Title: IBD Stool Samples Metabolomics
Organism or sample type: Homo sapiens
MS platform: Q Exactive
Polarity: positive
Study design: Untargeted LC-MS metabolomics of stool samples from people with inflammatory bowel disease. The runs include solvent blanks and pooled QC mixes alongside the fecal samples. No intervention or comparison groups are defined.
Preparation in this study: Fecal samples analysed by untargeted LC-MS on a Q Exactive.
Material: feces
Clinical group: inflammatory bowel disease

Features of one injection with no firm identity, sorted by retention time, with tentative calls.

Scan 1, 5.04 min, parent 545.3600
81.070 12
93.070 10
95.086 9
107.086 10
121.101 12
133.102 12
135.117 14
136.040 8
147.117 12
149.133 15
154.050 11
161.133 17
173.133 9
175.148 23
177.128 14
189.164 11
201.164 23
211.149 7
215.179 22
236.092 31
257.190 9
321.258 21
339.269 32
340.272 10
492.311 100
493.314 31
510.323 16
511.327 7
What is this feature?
Tentatively CC(CCC(=O)Nc1ccc(O)c(C(=O)O)c1)C1CCC2C3C(O)CC4CC(O)CCC4(C)C3CCC12C or a related isomer (C31H45NO6, [M+NH4]+). Likely class: Steroids and steroid derivatives.
Peaks:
  510.323 = C31H44NO5+ (loss of H2O + NH3)
  492.311 = C31H42NO4+ (loss of 2 H2O + NH3)
  339.269 = C24H35O+
  321.258 = C24H33+
  257.190 = C18H25O+
  236.092 = C12H14NO4+
  215.179 = C16H23+
  211.149 = C16H19+
  201.164 = C15H21+
  189.164 = C14H21+
  177.128 = C12H17O+
  175.148 = C13H19+
  173.133 = C13H17+
  161.133 = C12H17+
  154.050 = C7H8NO3+
  149.133 = C11H17+
  147.117 = C11H15+
  136.040 = C7H6NO2+
  135.117 = C10H15+
  133.102 = C10H13+
  121.101 = C9H13+
  107.086 = C8H11+
  95.086 = C7H11+
  93.070 = C7H9+
  81.070 = C6H9+
Chance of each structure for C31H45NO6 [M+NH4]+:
  CC(CCC(=O)Nc1ccc(O)c(C(=O)O)c1)C1CCC2C3C(O)CC4CC(O)CCC4(C)C3CCC12C: 0.39
  other: 0.61

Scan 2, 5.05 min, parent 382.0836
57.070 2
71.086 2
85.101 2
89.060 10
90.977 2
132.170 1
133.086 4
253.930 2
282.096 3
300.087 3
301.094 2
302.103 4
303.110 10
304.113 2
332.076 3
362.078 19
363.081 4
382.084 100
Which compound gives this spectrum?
[M+H]+ of C17H14F3N3O2S, probably celecoxib, Cc1ccc(-c2cc(C(F)(F)F)nn2-c2ccc(S(N)(=O)=O)cc2)cc1. Likely class: Azoles.
Peaks:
  382.084 = C17H15F3N3O2S+ precursor
  362.078 = C17H14F2N3O2S+ (loss of HF)
  332.076 = C17H11F3N2O2+•
  303.110 = C17H14F3N2+ from *c1ccc(-n2nc(C(F)(F)F)cc2-c2ccc(C)cc2)cc1
  302.103 = C17H13F3N2+•
  300.087 = C17H11F3N2+•
  71.086 = C5H11+
  57.070 = C4H9+
Chance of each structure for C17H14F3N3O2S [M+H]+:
  celecoxib, Cc1ccc(-c2cc(C(F)(F)F)nn2-c2ccc(S(N)(=O)=O)cc2)cc1: 0.75
  Cc1cccc(-c2cc(C(F)(F)F)nn2-c2ccc(S(N)(=O)=O)cc2)c1: 0.04
  other: 0.21

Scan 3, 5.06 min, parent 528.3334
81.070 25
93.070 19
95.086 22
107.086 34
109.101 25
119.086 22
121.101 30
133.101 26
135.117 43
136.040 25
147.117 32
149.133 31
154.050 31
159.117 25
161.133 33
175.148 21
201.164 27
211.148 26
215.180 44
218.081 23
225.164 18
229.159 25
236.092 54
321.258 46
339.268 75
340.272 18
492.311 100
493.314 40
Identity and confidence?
Likely formula C31H45NO6 ([M+H]+, ion C31H46NO6+). Likely class: Steroids and steroid derivatives.
Peaks:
  492.311 = C31H42NO4+ (loss of 2 H2O)
  339.268 = C24H35O+ (loss of C7H11NO5)
  321.258 = C24H33+
  236.092 = C12H14NO4+
  229.159 = C16H21O+
  225.164 = C17H21+
  218.081 = C12H12NO3+
  215.180 = C16H23+
  211.148 = C16H19+
  201.164 = C15H21+
  175.148 = C13H19+
  161.133 = C12H17+
  159.117 = C12H15+
  154.050 = C7H8NO3+
  149.133 = C11H17+
  147.117 = C11H15+
  136.040 = C7H6NO2+
  135.117 = C10H15+
  133.101 = C10H13+
  121.101 = C9H13+
  119.086 = C9H11+
  109.101 = C8H13+
  107.086 = C8H11+
  95.086 = C7H11+
  93.070 = C7H9+
  81.070 = C6H9+
Chance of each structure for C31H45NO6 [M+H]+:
  CC(CCC(=O)Nc1ccc(O)c(C(=O)O)c1)C1CCC2C3CCC4CC(O)CCC4(C)C3CC(O)C12C (in silico): 0.15
  CC(CCC(=O)Nc1ccc(O)c(C(=O)O)c1)C1CCC2C3C(O)CC4CC(O)CCC4(C)C3CCC12C: 0.06
  other: 0.79

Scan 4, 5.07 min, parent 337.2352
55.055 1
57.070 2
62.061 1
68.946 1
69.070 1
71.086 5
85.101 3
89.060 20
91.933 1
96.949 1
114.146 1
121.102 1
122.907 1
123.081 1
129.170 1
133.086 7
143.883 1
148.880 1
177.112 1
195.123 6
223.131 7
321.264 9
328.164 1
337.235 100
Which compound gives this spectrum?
Ion formula probably C18H34NaO4+. A better scan would help confirm this.
Peaks:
  337.235 = C18H34NaO4+ precursor
  223.131 = C11H20NaO3+ (loss of C7H14O)
  123.081 = C8H11O+
  121.102 = C9H13+
  85.101 = C6H13+
  71.086 = C5H11+
  69.070 = C5H9+
  57.070 = C4H9+
  55.055 = C4H7+

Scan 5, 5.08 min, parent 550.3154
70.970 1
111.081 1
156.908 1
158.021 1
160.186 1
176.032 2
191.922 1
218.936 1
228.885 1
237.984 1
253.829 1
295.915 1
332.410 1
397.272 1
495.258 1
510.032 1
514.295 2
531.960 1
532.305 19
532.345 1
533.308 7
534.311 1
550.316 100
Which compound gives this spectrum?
Ion formula probably C31H45NNaO6+. A better scan would help confirm this.
Peaks:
  550.316 = C31H45NNaO6+ precursor
  532.305 = C31H43NNaO5+ (loss of H2O)
  397.272 = C24H38NaO3+ (loss of C7H7NO3)
  176.032 = C7H7NNaO3+
  158.021 = C7H5NNaO2+

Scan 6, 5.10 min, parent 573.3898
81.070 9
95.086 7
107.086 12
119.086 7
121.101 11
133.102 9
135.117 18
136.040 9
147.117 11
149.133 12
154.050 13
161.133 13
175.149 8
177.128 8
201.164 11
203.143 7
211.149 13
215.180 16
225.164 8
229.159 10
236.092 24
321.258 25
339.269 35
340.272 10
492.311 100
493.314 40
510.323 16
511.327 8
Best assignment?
Likely formula C33H49NO6 ([M+NH4]+, ion C33H53N2O6+). Likely class: Steroids and steroid derivatives.
Peaks:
  510.323 = C31H44NO5+ (loss of C2H9NO)
  492.311 = C31H42NO4+ (loss of C2H11NO2)
  339.269 = C24H35O+
  321.258 = C24H33+
  236.092 = C12H14NO4+
  229.159 = C16H21O+
  225.164 = C17H21+
  215.180 = C16H23+
  211.149 = C16H19+
  203.143 = C14H19O+
  201.164 = C15H21+
  177.128 = C12H17O+
  175.149 = C13H19+
  161.133 = C12H17+
  154.050 = C7H8NO3+
  149.133 = C11H17+
  147.117 = C11H15+
  136.040 = C7H6NO2+
  135.117 = C10H15+
  133.102 = C10H13+
  121.101 = C9H13+
  119.086 = C9H11+
  107.086 = C8H11+
  95.086 = C7H11+
  81.070 = C6H9+

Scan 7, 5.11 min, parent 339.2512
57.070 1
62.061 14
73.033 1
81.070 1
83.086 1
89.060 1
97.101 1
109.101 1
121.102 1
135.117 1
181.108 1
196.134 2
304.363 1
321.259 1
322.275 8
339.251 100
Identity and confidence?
Composition C18H36NaO4+; not identified further.

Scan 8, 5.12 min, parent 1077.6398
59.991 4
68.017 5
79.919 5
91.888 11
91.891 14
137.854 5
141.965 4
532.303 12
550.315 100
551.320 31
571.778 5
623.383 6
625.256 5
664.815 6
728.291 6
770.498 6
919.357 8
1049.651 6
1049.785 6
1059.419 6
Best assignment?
Ion formula probably C62H90N2NaO12+. Some main peaks are unassigned, so the spectrum may be mixed.

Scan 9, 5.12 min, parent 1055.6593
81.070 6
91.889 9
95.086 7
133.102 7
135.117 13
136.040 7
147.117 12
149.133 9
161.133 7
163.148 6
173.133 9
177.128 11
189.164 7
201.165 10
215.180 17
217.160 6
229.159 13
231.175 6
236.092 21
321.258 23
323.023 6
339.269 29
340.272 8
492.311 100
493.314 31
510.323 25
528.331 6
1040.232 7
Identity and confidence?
Ion formula probably C62H91N2O12+. Likely class: Steroids and steroid derivatives.
Peaks:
  510.323 = C31H44NO5+
  492.311 = C31H42NO4+
  339.269 = C24H35O+
  321.258 = C24H33+
  236.092 = C12H14NO4+
  231.175 = C16H23O+
  229.159 = C16H21O+
  217.160 = C15H21O+
  215.180 = C16H23+
  201.165 = C15H21+
  189.164 = C14H21+
  177.128 = C12H17O+
  173.133 = C13H17+
  163.148 = C12H19+
  161.133 = C12H17+
  149.133 = C11H17+
  147.117 = C11H15+
  136.040 = C7H6NO2+
  135.117 = C10H15+
  133.102 = C10H13+
  95.086 = C7H11+
  81.070 = C6H9+
Chance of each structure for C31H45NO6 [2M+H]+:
  CC(CCC(=O)Nc1ccc(O)c(C(=O)O)c1)C1CCC2C3CCC4CC(O)CCC4(C)C3CC(O)C12C (in silico): 0.12
  CC(CCC(=O)Nc1ccc(O)c(C(=O)O)c1)C1CCC2C3C(O)CC4CC(O)CCC4(C)C3CCC12C: 0.06
  CC(CCC(=O)c1ccc(O)c(C(=O)O)c1N)C1CCC2C3C(O)CC4CC(O)CCC4(C)C3CCC12C: 0.04
  other: 0.78

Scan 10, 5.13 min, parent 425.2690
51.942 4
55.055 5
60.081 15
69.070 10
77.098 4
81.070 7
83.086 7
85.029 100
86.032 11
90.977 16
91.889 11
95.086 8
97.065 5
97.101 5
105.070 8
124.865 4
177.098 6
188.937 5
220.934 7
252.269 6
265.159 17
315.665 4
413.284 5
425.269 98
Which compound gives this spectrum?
Ion formula probably C27H37O4+.
Peaks:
  425.269 = C27H37O4+ precursor
  265.159 = C19H21O+ (loss of C8H16O3)
  105.070 = C8H9+
  97.101 = C7H13+
  97.065 = C6H9O+
  95.086 = C7H11+
  85.029 = C4H5O2+
  83.086 = C6H11+
  81.070 = C6H9+
  69.070 = C5H9+
  55.055 = C4H7+

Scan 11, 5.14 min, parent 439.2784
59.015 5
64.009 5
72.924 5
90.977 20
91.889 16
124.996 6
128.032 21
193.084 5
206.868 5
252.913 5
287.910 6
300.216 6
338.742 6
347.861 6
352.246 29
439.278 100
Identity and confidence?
Composition C21H40N2NaO6+; not identified further. A better scan would help confirm this.

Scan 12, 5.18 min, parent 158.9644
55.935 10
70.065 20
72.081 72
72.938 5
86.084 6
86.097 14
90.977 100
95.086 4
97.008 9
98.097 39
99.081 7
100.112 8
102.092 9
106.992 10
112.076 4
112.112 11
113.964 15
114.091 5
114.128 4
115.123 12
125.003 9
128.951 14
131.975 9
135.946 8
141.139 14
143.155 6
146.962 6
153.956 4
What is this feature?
Formula: undetermined. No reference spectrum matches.

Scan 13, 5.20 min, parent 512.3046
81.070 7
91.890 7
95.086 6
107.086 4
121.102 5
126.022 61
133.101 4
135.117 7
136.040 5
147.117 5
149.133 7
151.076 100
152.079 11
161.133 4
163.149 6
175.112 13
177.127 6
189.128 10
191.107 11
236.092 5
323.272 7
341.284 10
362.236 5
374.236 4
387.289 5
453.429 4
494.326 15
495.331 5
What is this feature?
Likely formula C27H45NO6S ([M+H]+, ion C27H46NO6S+).
Peaks:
  387.289 = C25H39O3+ (loss of C2H7NO3S)
  374.236 = C19H36NO4S+ (loss of C8H10O2)
  362.236 = C18H36NO4S+ (loss of C9H10O2)
  341.284 = C24H37O+ (loss of C3H9NO5S)
  236.092 = C12H14NO4+
  191.107 = C12H15O2+
  189.128 = C13H17O+
  177.127 = C12H17O+
  175.112 = C12H15O+
  163.149 = C12H19+
  161.133 = C12H17+
  151.076 = C9H11O2+
  149.133 = C11H17+
  147.117 = C11H15+
  136.040 = C7H6NO2+
  135.117 = C10H15+
  133.101 = C10H13+
  126.022 = C2H8NO3S+
  121.102 = C9H13+
  95.086 = C7H11+
  81.070 = C6H9+
Chance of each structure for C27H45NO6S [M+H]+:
  Cc1c(O)cc2c(c1C)OC(C)(CCCC(C)CCCC(C)CCC(=O)NCCS(=O)(=O)O)CC2 (in silico): 0.17
  other: 0.83

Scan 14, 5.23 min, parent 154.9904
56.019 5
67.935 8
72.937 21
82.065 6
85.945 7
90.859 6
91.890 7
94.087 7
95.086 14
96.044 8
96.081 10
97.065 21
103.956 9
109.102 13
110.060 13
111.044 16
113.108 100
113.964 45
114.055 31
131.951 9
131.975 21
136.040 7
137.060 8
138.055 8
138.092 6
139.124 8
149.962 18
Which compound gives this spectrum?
Formula: undetermined. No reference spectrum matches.

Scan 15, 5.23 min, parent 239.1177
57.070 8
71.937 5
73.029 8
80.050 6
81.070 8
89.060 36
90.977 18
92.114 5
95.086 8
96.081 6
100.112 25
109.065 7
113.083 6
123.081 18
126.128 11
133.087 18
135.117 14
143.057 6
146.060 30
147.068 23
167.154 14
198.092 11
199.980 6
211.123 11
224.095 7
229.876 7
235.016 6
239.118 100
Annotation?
Ion formula probably C15H15N2O+. A better scan would help confirm this.
